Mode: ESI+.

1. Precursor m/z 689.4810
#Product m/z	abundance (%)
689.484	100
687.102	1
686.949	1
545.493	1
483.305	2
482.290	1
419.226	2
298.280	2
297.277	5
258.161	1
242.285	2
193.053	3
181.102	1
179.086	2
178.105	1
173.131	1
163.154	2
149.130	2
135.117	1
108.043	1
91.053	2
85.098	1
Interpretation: Fragments with one fitting formula: 163.154 C6H19N4O+, 135.117 C10H15+. No formula scored well. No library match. RT = 358 s

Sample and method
Organism or sample type: Homo sapiens
Acquired on: maXis
Study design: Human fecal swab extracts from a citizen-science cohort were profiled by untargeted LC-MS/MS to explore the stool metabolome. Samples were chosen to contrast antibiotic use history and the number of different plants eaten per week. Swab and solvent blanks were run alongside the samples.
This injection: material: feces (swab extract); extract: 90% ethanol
Project: AMG 500 09202016
